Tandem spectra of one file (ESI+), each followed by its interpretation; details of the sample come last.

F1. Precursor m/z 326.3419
199.9651: I = 3 / 256.2637: I = 56 <C16H34NO+ loss of C5H10> / 257.2672: I = 9 / 326.3425: I = 100 <C21H44NO+ precursor>.
Identity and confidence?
Tentatively amylamine-C16:0, CCCCCCCCCCCCCCCC(=O)NCCCCC or a related isomer (C21H43NO, [M+H]+). This scan alone may not settle the call. Confidence 0.67. Eluted at 9.0 min.
Ranked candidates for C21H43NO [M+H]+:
  amylamine-C16:0, CCCCCCCCCCCCCCCC(=O)NCCCCC (0.20)
  not listed (0.80)

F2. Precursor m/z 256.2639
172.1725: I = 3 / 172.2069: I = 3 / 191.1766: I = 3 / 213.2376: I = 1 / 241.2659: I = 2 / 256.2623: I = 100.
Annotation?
Tentative composition C16H34NO+. This scan alone may not settle the call. Eluted at 9.1 min.

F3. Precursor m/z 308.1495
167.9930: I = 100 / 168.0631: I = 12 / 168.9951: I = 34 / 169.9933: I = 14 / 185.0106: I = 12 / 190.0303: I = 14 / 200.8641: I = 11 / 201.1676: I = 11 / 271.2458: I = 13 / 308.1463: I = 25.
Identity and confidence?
Tentative composition C17H26NS2+. This scan alone may not settle the call. Eluted at 9.1 min.

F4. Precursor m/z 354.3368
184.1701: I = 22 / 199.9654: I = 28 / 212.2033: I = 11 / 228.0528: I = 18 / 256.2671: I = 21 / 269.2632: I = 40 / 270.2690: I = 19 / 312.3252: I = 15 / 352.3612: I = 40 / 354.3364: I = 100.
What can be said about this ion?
Tentative composition C22H44NO2+. Some main peaks are unassigned, so the spectrum may be mixed. Eluted at 9.2 min.

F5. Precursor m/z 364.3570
184.1717: I = 3 / 191.1796: I = 3 <C14H23+> / 210.1828: I = 2 / 224.2025: I = 3 / 240.2687: I = 4 <C16H34N+> / 247.2425: I = 10 <C18H31+> / 265.2527: I = 7 <C18H33O+ loss of C6H13N> / 282.2787: I = 23 <C18H36NO+ loss of C6H10> / 283.2823: I = 5 / 364.3572: I = 100 <C24H46NO+ precursor>.
What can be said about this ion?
Tentatively the lipid FA 18:1 amide of cyclohexylamine (C24H45NO, [M+H]+). Confidence 0.50. Eluted at 9.2 min.

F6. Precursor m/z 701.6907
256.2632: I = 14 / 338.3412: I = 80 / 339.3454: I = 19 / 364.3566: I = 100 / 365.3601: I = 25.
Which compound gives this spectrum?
Tentative formulas, best first: C46H89N2O2+ (score 0.70, explains 61%). Assuming C46H89N2O2+: main product ions: 364.3566 C24H46NO+, 338.3412 C22H44NO+, 256.2632 C16H34NO+. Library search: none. Eluted at 9.2 min.

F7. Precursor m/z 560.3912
236.1264: I = 15 <C11H19NNaO3+> / 237.1292: I = 8 / 254.1390: I = 29 <C13H20NO4+> / 388.2448: I = 28 <C21H35NNaO4+> / 448.2682: I = 13 <C23H39NNaO6+> / 500.3733: I = 62 <C31H50NO4+ loss of H5NaO2> / 501.3721: I = 9 / 502.3788: I = 8 / 558.3806: I = 8 / 560.3920: I = 100 <C31H55NNaO6+ precursor>.
What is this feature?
Ion C31H55NNaO6+, likely [M+Na]+ of C31H55NO6; structure open. Confidence 0.81. Eluted at 9.2 min.

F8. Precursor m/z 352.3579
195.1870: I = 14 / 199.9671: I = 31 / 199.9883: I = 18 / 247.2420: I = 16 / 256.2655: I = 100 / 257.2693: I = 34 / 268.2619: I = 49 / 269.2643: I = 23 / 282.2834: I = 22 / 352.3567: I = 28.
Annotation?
Tentative composition C23H46NO+. This scan alone may not settle the call. Eluted at 9.3 min.

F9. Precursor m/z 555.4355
190.1233: I = 32 <C12H16NO+> / 208.1321: I = 13 <C12H18NO2+> / 209.1325: I = 8 <C16H17+> / 218.1194: I = 11 / 234.1137: I = 8 / 236.1280: I = 100 <C13H18NO3+> / 237.1333: I = 10 / 254.1398: I = 43 / 255.1414: I = 5 / 498.3564: I = 7.
Which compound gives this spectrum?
Ion C31H59N2O6+, likely [M+NH4]+ of C31H55NO6; structure open. This ion alone may not settle the call. Confidence 0.78. Eluted at 9.3 min.

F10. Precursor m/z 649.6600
312.3259: I = 100 <C20H42NO+> / 313.3287: I = 21 / 338.3419: I = 13 <C22H44NO+> / 339.3485: I = 4.
What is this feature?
Tentative composition C42H85N2O2+. Confidence 0.71. Eluted at 9.4 min.

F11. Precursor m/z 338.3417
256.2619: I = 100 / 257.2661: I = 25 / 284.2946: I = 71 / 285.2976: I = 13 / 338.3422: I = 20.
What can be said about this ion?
The ion is C22H44NO+. This scan alone may not settle the call. Eluted at 9.4 min.

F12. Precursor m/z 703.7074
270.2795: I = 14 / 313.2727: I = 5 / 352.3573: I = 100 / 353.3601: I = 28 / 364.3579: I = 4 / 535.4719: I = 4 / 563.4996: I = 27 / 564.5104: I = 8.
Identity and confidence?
Possibly a dimer of the ion at 352.3573. Tentative formulas, best first: C46H91N2O2+ (score 0.25, explains 35%). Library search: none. Eluted at 9.4 min.

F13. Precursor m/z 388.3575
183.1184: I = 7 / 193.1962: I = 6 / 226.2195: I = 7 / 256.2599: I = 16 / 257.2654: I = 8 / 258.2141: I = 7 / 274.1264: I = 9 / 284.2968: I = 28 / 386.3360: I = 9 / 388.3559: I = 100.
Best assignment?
Tentative composition C26H46NO+. This scan alone may not settle the call. Eluted at 9.5 min.

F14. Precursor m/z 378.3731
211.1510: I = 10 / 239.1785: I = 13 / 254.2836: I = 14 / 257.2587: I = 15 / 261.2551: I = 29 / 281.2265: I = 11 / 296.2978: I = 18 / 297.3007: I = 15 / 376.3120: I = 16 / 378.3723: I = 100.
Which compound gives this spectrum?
The ion is C25H48NO+. This scan alone may not settle the call. Eluted at 9.5 min.

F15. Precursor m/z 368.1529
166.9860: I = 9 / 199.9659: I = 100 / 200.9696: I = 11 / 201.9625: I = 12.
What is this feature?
Tentative composition C19H30NS3+. Some main peaks are unassigned, so the spectrum may be mixed. Eluted at 9.5 min.

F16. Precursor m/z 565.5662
247.2055: I = 51 <C17H27O+> / 248.2102: I = 18 / 281.2958: I = 22 <C18H37N2+> / 282.2788: I = 97 <C18H36NO+> / 283.2817: I = 19 / 299.3060: I = 12 <C18H39N2O+> / 309.3278: I = 18 / 310.3104: I = 100 <C20H40NO+> / 311.3135: I = 23 / 327.3397: I = 15.
Identity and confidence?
Tentative composition C36H73N2O2+. This scan alone may not settle the call. Confidence 0.82. Eluted at 9.6 min.
Ranked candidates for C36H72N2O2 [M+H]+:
  N-[2-(hexadecanoylamino)ethyl]octadecanamide, CCCCCCCCCCCCCCCCCC(=O)NCCNC(=O)CCCCCCCCCCCCCCC (0.14)
  N-[4-(hexadecanoylamino)butyl]hexadecanamide, CCCCCCCCCCCCCCCC(=O)NCCCCNC(=O)CCCCCCCCCCCCCCC (0.07)
  not listed (0.79)

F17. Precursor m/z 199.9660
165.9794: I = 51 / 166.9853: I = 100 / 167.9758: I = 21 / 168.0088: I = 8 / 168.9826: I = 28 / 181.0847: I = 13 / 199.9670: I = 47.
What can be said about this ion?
Tentative composition C7H6NS3+. This scan alone may not settle the call. Eluted at 9.6 min.

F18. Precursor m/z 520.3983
190.1258: I = 8 / 191.1085: I = 15 / 250.1432: I = 100 <C14H20NO3+> / 251.0464: I = 12 / 251.1469: I = 15 / 278.1398: I = 17 / 296.1490: I = 15 <C15H22NO5+> / 297.1500: I = 7 / 408.2776: I = 14 / 520.3995: I = 33 <C31H54NO5+ precursor>.
What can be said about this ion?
Tentative composition C31H54NO5+. This scan alone may not settle the call. Confidence 0.77. Eluted at 9.6 min.

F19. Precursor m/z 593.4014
213.0751: I = 28 <C10H13O5+> / 421.2570: I = 7 <C22H38NaO6+> / 477.3192: I = 7 <C26H46NaO6+> / 479.2614: I = 15 <C24H40NaO8+> / 481.2778: I = 13 <C24H42NaO8+> / 533.3795: I = 30 <C30H54NaO6+ loss of C2H4O2> / 534.3844: I = 9 / 591.3853: I = 40 / 591.4521: I = 7 / 593.4016: I = 100 <C32H58NaO8+ precursor>.
What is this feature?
The ion is C32H58NaO8+. Confidence 0.93. Eluted at 9.6 min.

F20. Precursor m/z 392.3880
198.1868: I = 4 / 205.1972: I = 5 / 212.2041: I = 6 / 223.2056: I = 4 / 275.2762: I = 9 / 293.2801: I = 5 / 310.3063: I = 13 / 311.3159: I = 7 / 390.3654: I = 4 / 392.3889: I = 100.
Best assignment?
The ion is C26H50NO+. This scan alone may not settle the call. Eluted at 9.7 min.

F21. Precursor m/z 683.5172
216.1374: I = 12 <C14H18NO+> / 234.1472: I = 19 / 244.1345: I = 14 / 247.2102: I = 11 / 262.1434: I = 31 <C15H20NO3+> / 272.1283: I = 10 <C16H18NO3+> / 280.1599: I = 13 / 290.1373: I = 27 <C16H20NO4+> / 308.1490: I = 100 <C16H22NO5+> / 309.1515: I = 15.
Which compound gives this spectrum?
Tentative composition C38H71N2O8+. This ion alone may not settle the call. Confidence 0.59. Eluted at 9.8 min.

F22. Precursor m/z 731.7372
284.2945: I = 14 <C18H38NO+> / 366.3726: I = 100 <C24H48NO+> / 367.3761: I = 24 / 368.3794: I = 5.
Identity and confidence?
Tentative composition C48H95N2O2+. Confidence 0.78. Eluted at 9.8 min.

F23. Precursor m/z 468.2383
189.1280: I = 100 <C13H17O+> / 190.1329: I = 19 / 210.1848: I = 4 <C13H24NO+> / 334.1172: I = 5 / 356.1084: I = 8 / 412.1751: I = 80 <C23H26NO6+ loss of C4H8> / 413.1785: I = 11 / 414.1763: I = 5 / 465.2343: I = 4 / 468.2340: I = 7 <C27H34NO6+ precursor>.
What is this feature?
Tentative composition C27H34NO6+. This scan alone may not settle the call. Confidence 0.77. Eluted at 9.8 min.

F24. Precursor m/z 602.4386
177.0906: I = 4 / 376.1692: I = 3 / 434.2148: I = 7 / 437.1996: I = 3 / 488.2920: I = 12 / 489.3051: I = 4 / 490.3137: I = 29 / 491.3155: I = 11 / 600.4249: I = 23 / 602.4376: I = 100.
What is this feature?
Tentative composition C34H61NNaO6+. This scan alone may not settle the call. Eluted at 9.8 min.

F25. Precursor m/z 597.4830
190.1237: I = 10 / 192.1375: I = 12 <C12H18NO+> / 218.1146: I = 9 / 236.1286: I = 16 <C13H18NO3+> / 262.1073: I = 13 <C14H16NO4+> / 264.1234: I = 100 <C14H18NO4+> / 265.1287: I = 20 / 282.1332: I = 9 <C14H20NO5+> / 387.2095: I = 8 / 488.2927: I = 10.
Which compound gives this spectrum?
Tentative composition C34H65N2O6+. This ion alone may not settle the call. Confidence 0.68. Eluted at 9.8 min.

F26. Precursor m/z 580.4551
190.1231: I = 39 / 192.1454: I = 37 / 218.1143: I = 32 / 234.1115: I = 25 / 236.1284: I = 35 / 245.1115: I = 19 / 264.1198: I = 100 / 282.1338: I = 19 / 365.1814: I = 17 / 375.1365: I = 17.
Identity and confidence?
Tentative composition C34H62NO6+. This ion alone may not settle the call. Some main peaks are unassigned, so the spectrum may be mixed. Eluted at 9.8 min.

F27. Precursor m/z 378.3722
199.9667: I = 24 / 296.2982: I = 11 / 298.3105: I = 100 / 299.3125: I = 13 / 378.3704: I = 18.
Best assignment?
Tentative formulas, best first: C25H48NO+ (score 0.10, explains 27%). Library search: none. Eluted at 9.9 min.

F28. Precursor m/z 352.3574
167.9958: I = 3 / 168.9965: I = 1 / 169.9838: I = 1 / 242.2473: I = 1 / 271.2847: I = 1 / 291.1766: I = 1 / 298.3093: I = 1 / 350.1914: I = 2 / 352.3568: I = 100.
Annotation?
Tentative composition C23H46NO+. This scan alone may not settle the call. Eluted at 9.9 min.

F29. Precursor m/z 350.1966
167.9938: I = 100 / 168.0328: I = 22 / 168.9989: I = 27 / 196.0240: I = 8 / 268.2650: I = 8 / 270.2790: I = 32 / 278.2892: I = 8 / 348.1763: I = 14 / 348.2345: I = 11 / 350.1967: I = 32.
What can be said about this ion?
Tentative composition C20H32NS2+. This scan alone may not settle the call. Eluted at 9.9 min.

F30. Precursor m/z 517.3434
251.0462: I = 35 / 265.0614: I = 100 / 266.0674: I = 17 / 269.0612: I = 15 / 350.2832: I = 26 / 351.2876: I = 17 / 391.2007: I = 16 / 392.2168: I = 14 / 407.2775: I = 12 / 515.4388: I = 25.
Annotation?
The ion is C31H50O4P+. This scan alone may not settle the call. Eluted at 10.0 min.

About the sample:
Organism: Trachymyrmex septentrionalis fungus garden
Instrument: maXis
Run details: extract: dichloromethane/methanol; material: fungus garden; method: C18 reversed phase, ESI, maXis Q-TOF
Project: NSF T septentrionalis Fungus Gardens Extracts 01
